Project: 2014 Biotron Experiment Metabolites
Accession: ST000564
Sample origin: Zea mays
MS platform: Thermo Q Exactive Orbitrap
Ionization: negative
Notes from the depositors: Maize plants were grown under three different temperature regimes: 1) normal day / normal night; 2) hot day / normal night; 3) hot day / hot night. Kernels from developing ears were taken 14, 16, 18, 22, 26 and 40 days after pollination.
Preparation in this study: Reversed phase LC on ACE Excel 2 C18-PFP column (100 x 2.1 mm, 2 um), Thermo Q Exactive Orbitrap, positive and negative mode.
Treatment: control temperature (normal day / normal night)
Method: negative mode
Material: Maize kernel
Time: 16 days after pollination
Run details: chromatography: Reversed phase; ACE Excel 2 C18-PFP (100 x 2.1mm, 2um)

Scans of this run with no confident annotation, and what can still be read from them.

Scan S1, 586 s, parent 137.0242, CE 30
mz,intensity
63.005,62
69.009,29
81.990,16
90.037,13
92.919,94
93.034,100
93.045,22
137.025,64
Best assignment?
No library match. No confident formula. Small ions: 93.034 C6H5O-. The spectrum may be mixed.

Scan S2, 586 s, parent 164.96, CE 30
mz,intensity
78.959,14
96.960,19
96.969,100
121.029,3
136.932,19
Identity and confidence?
Reads as inorganic or metal-containing ion. (p = 0.80)

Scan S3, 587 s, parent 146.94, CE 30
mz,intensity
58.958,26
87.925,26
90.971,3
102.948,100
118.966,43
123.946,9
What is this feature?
Reads as inorganic or metal-containing ion. (p = 0.80)

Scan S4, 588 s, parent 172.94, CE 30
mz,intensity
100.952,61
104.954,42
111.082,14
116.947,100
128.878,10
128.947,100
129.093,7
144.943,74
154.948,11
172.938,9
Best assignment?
Reads as inorganic or metal-containing ion. (p = 0.80)

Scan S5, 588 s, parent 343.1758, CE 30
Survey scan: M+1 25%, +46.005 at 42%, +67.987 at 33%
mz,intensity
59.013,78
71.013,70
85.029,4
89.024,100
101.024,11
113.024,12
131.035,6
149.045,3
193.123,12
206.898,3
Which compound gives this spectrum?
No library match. No confident formula. Small ions: 131.035 C5H7O4-, 113.024 C5H5O3-, 101.024 C4H5O3-, 89.024 C3H5O3-.

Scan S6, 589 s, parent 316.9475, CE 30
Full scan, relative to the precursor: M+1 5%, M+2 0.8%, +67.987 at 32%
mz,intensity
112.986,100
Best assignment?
Reads as inorganic or metal-containing ion. (p = 0.80)

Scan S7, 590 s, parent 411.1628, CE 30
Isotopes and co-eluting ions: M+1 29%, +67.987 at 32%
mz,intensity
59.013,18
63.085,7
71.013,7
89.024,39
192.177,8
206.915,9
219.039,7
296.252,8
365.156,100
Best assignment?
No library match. No confident formula. Small ions: 89.024 C3H5O3-.

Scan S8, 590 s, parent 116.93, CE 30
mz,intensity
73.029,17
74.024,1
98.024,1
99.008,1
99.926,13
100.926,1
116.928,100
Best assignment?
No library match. No confident formula.

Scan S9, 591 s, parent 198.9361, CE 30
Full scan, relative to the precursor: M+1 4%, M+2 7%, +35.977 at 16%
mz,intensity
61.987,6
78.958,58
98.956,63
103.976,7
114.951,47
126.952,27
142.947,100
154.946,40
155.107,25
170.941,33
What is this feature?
Reads as inorganic or metal-containing ion. (p = 0.80)

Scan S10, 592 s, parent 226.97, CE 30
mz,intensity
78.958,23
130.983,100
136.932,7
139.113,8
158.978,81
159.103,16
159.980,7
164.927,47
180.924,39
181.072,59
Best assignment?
Reads as inorganic or metal-containing ion. (p = 0.80)

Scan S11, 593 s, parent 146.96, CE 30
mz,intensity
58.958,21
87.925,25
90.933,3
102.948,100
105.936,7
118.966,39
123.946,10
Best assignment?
Reads as inorganic or metal-containing ion. (p = 0.80) The spectrum may be mixed.

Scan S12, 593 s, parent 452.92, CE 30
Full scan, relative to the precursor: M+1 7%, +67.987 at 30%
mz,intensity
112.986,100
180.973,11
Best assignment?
Reads as inorganic or metal-containing ion. (p = 0.80)

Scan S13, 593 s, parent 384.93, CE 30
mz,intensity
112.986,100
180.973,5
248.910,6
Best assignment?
Reads as inorganic or metal-containing ion. (p = 0.80)

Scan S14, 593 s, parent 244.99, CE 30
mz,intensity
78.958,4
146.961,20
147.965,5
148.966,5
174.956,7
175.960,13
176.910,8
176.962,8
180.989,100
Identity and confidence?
Reads as inorganic or metal-containing ion. (p = 0.80)

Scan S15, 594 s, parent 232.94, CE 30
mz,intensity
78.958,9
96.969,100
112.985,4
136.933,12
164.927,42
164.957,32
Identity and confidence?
Reads as inorganic or metal-containing ion. (p = 0.80)

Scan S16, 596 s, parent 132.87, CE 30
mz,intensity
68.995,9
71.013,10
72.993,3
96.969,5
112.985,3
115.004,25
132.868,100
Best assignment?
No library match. No confident formula.

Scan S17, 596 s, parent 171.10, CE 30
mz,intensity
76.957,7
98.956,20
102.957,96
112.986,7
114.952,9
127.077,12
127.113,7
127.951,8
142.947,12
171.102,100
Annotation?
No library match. No confident formula. Small ions: 127.077 C7H11O2-. The spectrum may be mixed.

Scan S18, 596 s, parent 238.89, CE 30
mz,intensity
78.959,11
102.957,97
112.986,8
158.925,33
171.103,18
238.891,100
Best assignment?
Reads as inorganic or metal-containing ion. (p = 0.80) The spectrum may be mixed.

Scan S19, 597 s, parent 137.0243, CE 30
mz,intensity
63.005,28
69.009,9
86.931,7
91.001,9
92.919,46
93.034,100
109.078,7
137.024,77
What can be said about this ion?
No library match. No confident formula. Small ions: 93.034 C6H5O-, 69.009 C2HN2O-. The spectrum may be mixed.

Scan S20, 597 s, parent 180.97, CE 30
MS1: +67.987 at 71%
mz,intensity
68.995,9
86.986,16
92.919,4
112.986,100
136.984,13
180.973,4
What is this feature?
Reads as inorganic or metal-containing ion. (p = 0.80)

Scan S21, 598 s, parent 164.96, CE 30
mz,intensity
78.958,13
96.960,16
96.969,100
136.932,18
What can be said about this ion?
Reads as inorganic or metal-containing ion. (p = 0.80)

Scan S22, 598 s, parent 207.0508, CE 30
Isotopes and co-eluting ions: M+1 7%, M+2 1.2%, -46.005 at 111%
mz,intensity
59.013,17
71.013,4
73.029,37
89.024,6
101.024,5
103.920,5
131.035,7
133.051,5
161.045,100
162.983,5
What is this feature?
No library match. No confident formula. Small ions: 161.045 C6H9O5-, 131.035 C5H7O4-, 89.024 C3H5O3-.

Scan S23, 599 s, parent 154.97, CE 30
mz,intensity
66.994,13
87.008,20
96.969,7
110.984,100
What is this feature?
Reads as inorganic or metal-containing ion. (p = 0.80)

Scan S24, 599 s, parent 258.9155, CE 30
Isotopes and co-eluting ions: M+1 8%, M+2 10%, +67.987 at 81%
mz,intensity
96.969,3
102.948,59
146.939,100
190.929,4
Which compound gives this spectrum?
Reads as inorganic or metal-containing ion. (p = 0.80)

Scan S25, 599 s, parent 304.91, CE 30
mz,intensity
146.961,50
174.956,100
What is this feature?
Reads as inorganic or metal-containing ion. (p = 0.65)

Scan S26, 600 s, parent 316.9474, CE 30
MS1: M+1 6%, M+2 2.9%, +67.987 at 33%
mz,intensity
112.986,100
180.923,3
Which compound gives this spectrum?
Reads as inorganic or metal-containing ion. (p = 0.80)

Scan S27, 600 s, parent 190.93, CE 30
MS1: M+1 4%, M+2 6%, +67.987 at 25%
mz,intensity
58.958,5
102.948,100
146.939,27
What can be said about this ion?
Reads as inorganic or metal-containing ion. (p = 0.80)

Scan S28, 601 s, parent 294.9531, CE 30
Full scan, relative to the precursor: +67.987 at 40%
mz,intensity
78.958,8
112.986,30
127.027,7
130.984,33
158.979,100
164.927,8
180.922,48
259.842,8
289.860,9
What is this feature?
Reads as inorganic or metal-containing ion. (p = 0.80)

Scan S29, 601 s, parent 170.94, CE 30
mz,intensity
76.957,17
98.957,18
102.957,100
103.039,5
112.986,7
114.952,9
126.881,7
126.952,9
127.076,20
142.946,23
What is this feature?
Reads as inorganic or metal-containing ion. (p = 0.80)

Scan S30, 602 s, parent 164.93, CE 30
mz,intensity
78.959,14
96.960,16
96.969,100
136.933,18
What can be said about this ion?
Reads as inorganic or metal-containing ion. (p = 0.80)

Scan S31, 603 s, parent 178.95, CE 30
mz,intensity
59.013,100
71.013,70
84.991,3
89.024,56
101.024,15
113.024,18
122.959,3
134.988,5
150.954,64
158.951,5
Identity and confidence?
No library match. No confident formula. The spectrum may be mixed.

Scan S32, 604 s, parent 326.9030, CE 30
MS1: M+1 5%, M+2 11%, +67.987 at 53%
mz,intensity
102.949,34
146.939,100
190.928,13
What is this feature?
Reads as inorganic or metal-containing ion. (p = 0.80)

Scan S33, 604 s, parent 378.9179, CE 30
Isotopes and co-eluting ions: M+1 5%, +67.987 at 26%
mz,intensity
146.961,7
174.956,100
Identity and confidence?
Reads as inorganic or metal-containing ion. (p = 0.80)

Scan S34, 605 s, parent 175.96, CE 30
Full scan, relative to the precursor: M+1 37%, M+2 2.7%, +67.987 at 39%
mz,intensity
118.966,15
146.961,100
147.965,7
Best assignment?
Reads as inorganic or metal-containing ion. (p = 0.80)
